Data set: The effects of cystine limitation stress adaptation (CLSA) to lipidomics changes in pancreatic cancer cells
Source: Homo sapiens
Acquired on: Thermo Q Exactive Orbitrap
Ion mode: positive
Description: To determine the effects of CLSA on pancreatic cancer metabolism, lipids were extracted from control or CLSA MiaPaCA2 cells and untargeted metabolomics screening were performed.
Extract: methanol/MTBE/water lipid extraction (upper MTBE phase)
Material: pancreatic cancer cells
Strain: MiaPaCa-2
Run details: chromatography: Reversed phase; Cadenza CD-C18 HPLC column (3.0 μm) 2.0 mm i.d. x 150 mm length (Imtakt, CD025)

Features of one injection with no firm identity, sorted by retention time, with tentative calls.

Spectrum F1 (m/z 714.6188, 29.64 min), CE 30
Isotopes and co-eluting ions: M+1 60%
81.071 (25, C6H9+), 95.086 (29, C7H11+), 102.128 (100), 198.195 (20), 270.339 (24), 369.351 (39, C27H45+), 404.690 (31), 410.904 (31), 516.599 (26)
Assignment: Ion formula probably C49H80NO2+. Confidence 0.69.

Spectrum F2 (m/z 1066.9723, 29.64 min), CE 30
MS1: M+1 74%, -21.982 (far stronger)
79.055 (14, C6H7+), 81.071 (49, C6H9+), 83.086 (32, C6H11+), 85.102 (15, C6H13+), 88.113 (100), 93.070 (14, C7H9+), 95.086 (71, C7H11+), 97.102 (23, C7H13+), 102.128 (10), 105.070 (12, C8H9+), 107.086 (10, C8H11+), 109.102 (34, C8H13+), 111.117 (17, C8H15+), 119.086 (12, C9H11+), 121.101 (20, C9H13+), 123.117 (21, C9H15+), 131.086 (12, C10H11+), 135.117 (19, C10H15+), 343.299 (12, C24H39O+), 377.378 (9, C26H49O+), 655.566 (11, C43H75O4+), 689.642 (12, C45H85O4+)
Assignment: Ion formula probably C69H128NO6+. Confidence 0.85.

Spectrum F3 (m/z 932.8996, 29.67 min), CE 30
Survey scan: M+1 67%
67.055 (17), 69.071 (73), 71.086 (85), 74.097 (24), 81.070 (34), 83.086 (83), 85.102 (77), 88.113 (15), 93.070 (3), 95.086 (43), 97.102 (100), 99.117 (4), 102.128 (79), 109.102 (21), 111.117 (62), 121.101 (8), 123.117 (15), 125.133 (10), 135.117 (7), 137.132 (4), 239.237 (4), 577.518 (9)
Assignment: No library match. No confident formula. Small ions: 135.117 C10H15+, 125.133 C9H17+, 123.117 C9H15+, 121.101 C9H13+, 111.117 C8H15+, 109.102 C8H13+, 102.128 C6H16N+, 97.102 C7H13+, 95.086 C7H11+, 88.113 C5H14N+, 85.102 C6H13+, 83.086 C6H11+, 81.070 C6H9+, 74.097 C4H12N+, 71.086 C5H11+, 69.071 C5H9+, 67.055 C5H7+.

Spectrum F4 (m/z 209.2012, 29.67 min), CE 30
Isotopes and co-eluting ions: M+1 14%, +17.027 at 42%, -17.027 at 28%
69.073 (1), 83.061 (1, C4H7N2+ (loss of C9H18)), 100.112 (2, C6H14N+ (loss of C7H11N)), 110.097 (1, C7H12N+ (loss of C6H13N)), 125.108 (1, C7H13N2+ (loss of C6H12)), 139.123 (7, C8H15N2+ (loss of C5H10)), 149.023 (5), 149.096 (1), 153.139 (1, C9H17N2+ (loss of C4H8)), 180.162 (1), 209.201 (100, C13H25N2+ (precursor))
Assignment: Ion formula probably C13H25N2+. Confidence 0.87.

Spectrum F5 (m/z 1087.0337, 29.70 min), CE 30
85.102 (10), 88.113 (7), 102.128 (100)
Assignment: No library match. No confident formula. Small ions: 102.128 C6H16N+, 88.113 C5H14N+, 85.102 C6H13+.

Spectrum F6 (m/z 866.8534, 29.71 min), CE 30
69.071 (3), 71.086 (100, C5H11+), 81.070 (4, C6H9+), 83.086 (6, C6H11+), 85.102 (72, C6H13+), 88.113 (6), 95.086 (8, C7H11+), 97.102 (7, C7H13+), 99.117 (11, C7H15+), 102.128 (3), 109.102 (5, C8H13+), 111.117 (3), 113.133 (3), 123.117 (3), 127.148 (2), 137.132 (2), 239.237 (4, C16H31O+), 551.504 (6), 579.534 (3), 593.587 (6, C39H77O3+)
Assignment: Ion formula probably C55H112NO5+.

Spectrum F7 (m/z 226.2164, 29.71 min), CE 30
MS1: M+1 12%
58.066 (3, C3H8N+ (loss of C11H20O)), 69.000 (3), 69.071 (3, C5H9+ (loss of C9H19NO)), 72.081 (27, C4H10N+ (loss of C10H18O)), 83.086 (4, C6H11+ (loss of C8H17NO)), 86.097 (49, C5H12N+ (loss of C9H16O)), 90.977 (15), 98.097 (2, C6H12N+ (loss of C8H16O)), 100.113 (20, C6H14N+ (loss of C8H14O)), 112.112 (5, C7H14N+ (loss of C7H14O)), 122.097 (7, C8H12N+ (loss of C6H16O)), 123.117 (4, C9H15+ (loss of C5H13NO)), 126.128 (13, C8H16N+ (loss of C6H12O)), 127.123 (8), 139.123 (3), 141.127 (5, C9H17O+ (loss of C5H11N)), 155.154 (3), 168.175 (2, C11H22N+ (loss of C3H6O)), 169.170 (29), 208.189 (2), 209.201 (2), 226.216 (100, C14H28NO+ (precursor))
Assignment: Ion C14H28NO+, likely [M+H]+ of C14H27NO; structure open. Confidence 0.73.

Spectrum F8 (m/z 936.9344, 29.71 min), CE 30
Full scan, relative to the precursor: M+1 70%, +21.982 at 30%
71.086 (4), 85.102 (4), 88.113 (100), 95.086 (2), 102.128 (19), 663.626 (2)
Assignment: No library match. No confident formula. Small ions: 102.128 C6H16N+, 88.113 C5H14N+.

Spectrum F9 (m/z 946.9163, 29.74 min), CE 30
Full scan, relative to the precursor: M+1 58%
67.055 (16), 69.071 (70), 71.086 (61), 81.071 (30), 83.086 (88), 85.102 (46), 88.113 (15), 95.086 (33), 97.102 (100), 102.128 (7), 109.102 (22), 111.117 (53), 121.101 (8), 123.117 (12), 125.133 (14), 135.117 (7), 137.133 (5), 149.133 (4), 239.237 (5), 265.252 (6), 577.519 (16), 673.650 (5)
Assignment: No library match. No confident formula. Small ions: 137.133 C10H17+, 135.117 C10H15+, 125.133 C9H17+, 123.117 C9H15+, 121.101 C9H13+, 111.117 C8H15+, 109.102 C8H13+, 102.128 C6H16N+, 97.102 C7H13+, 95.086 C7H11+, 88.113 C5H14N+, 85.102 C6H13+, 83.086 C6H11+, 81.071 C6H9+, 71.086 C5H11+, 69.071 C5H9+, 67.055 C5H7+.

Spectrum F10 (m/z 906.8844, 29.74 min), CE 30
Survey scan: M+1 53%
67.055 (5, C5H7+), 69.071 (29, C5H9+), 71.086 (100, C5H11+), 74.097 (22), 81.071 (19, C6H9+), 83.086 (41, C6H11+), 85.102 (76, C6H13+), 88.113 (12), 91.058 (4), 95.086 (24, C7H11+), 97.102 (44, C7H13+), 99.117 (9, C7H15+), 102.128 (45), 109.101 (15, C8H13+), 111.117 (20, C8H15+), 121.101 (5, C9H13+), 123.117 (9, C9H15+), 125.133 (6, C9H17+), 127.148 (5, C9H19+), 359.028 (2), 551.503 (2), 633.617 (6, C42H81O3+)
Assignment: Ion formula probably C58H116NO5+. Confidence 0.77.

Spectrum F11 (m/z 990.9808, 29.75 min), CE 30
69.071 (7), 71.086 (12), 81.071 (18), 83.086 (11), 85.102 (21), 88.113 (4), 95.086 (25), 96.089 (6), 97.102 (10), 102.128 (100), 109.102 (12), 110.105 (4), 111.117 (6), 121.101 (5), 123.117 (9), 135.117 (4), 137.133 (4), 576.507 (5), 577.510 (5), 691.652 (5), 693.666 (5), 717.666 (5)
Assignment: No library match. No confident formula. Small ions: 123.117 C9H15+, 111.117 C8H15+, 109.102 C8H13+, 102.128 C6H16N+, 97.102 C7H13+, 95.086 C7H11+, 85.102 C6H13+, 83.086 C6H11+, 81.071 C6H9+, 71.086 C5H11+, 69.071 C5H9+. The spectrum may be mixed.

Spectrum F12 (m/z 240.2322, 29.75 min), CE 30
58.066 (2, C3H8N+ (loss of C12H22O)), 71.086 (2, C5H11+ (loss of C10H19NO)), 72.081 (8, C4H10N+ (loss of C11H20O)), 83.086 (3, C6H11+ (loss of C9H19NO)), 86.097 (18, C5H12N+ (loss of C10H18O)), 100.113 (42, C6H14N+ (loss of C9H16O)), 102.128 (2, C6H16N+ (loss of C9H14O)), 103.131 (2), 123.117 (2, C9H15+ (loss of C6H15NO)), 126.128 (6, C8H16N+ (loss of C7H14O)), 140.143 (12, C9H18N+ (loss of C6H12O)), 141.127 (2, C9H17O+ (loss of C6H13N)), 141.139 (7), 153.139 (2), 155.154 (3), 169.170 (5), 180.175 (2, C12H22N+ (loss of C3H8O)), 183.186 (22), 195.185 (2), 198.185 (2, C12H24NO+ (loss of C3H6)), 222.205 (3), 240.232 (100, C15H30NO+ (precursor))
Assignment: Ion C15H30NO+, likely [M+H]+ of C15H29NO; structure open. Confidence 0.77.

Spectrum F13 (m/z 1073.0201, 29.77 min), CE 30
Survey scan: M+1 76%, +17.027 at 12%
85.102 (9, C6H13+), 88.113 (100), 102.128 (97), 144.175 (2)
Assignment: Ion formula probably C69H134NO6+. Confidence 0.66.

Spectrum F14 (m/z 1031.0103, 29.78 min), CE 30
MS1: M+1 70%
85.102 (8, C6H13+), 102.128 (100)
Assignment: Ion formula probably C67H132NO5+. Confidence 0.51.

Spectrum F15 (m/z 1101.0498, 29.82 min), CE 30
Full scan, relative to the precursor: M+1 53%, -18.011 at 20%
85.102 (8, C6H13+), 102.128 (100)
Assignment: Ion formula probably C71H138NO6+. Likely class: Glycerolipids. Confidence 0.77.

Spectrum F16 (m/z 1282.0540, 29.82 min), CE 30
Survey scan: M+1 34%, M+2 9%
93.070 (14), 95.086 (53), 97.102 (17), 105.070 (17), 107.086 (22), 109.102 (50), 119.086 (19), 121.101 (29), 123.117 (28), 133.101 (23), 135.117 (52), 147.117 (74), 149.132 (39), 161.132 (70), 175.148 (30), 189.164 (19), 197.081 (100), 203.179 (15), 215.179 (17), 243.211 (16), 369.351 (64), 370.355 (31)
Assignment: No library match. No confident formula. Small ions: 161.132 C12H17+, 149.132 C11H17+, 147.117 C11H15+, 135.117 C10H15+, 133.101 C10H13+, 123.117 C9H15+, 121.101 C9H13+, 119.086 C9H11+, 109.102 C8H13+, 107.086 C8H11+, 105.070 C8H9+, 97.102 C7H13+, 95.086 C7H11+, 93.070 C7H9+.

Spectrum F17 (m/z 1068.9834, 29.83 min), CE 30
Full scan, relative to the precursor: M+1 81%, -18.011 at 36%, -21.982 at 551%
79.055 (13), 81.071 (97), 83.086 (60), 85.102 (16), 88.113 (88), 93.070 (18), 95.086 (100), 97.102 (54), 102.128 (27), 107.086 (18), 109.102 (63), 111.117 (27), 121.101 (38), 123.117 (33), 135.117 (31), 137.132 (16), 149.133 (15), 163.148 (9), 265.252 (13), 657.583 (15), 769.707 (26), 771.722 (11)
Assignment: Ion formula probably C69H128NO6+. The selected precursor is its M+2 isotope peak. Confidence 0.81.

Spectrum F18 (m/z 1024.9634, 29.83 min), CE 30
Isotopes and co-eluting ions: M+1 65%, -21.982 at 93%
71.086 (84, C5H11+), 79.055 (5, C6H7+), 81.071 (29, C6H9+), 83.086 (61, C6H11+), 85.102 (100, C6H13+), 91.055 (4, C7H7+), 93.070 (13, C7H9+), 95.086 (39, C7H11+), 97.102 (58, C7H13+), 99.117 (8, C7H15+), 102.128 (47, C6H16N+), 103.132 (13), 105.070 (8, C8H9+), 109.102 (25, C8H13+), 111.117 (30, C8H15+), 119.086 (9, C9H11+), 121.101 (13, C9H13+), 123.117 (12, C9H15+), 125.133 (5, C9H17+), 135.117 (10, C10H15+), 315.268 (5, C22H35O+), 343.300 (7, C24H39O+)
Assignment: Ion formula probably C67H126NO5+. Another ion of the same compound would help confirm this. Confidence 0.72.

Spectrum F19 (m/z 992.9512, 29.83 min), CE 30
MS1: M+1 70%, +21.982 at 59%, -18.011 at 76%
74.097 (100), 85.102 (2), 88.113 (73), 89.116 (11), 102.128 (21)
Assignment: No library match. No confident formula. Small ions: 102.128 C6H16N+, 88.113 C5H14N+, 74.097 C4H12N+.

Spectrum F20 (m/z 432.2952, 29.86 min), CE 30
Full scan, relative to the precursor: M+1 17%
60.082 (8), 74.097 (21), 85.102 (8, C6H13+), 88.113 (77), 98.984 (4), 102.128 (100)
Assignment: Ion formula probably C22H42NO7+. Confidence 0.50.

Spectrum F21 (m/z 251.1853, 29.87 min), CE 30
57.034 (10, C3H5O+ (loss of C9H22O4)), 59.050 (100, C3H7O+ (loss of C9H20O4)), 70.046 (4), 72.081 (3), 98.985 (19), 117.091 (14, C6H13O2+ (loss of C6H14O3)), 149.023 (5), 209.165 (8), 241.987 (4)
Assignment: [M+H]+ of C12H26O5; a weak lead is Tetrapropylene glycol, CC(O)COC(C)COC(C)COC(C)CO or something close to it. Confidence 0.51.
Chance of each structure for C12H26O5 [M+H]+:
32% Tetrapropylene glycol, CC(O)COC(C)COC(C)COC(C)CO
7% CC(O)COCC(C)OC(C)COCC(C)O
6% 1-[2-[2-(2-hydroxypropoxy)propoxy]propoxy]propan-2-ol, CC(O)COCC(C)OCC(C)OCC(C)O
4% 3-[3-[3-(3-hydroxypropoxy)propoxy]propoxy]propan-1-ol, OCCCOCCCOCCCOCCCO
51% not listed

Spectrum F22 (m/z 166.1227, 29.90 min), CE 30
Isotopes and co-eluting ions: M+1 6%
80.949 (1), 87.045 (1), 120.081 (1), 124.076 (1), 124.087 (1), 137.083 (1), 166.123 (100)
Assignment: Ion formula probably C10H16NO+.
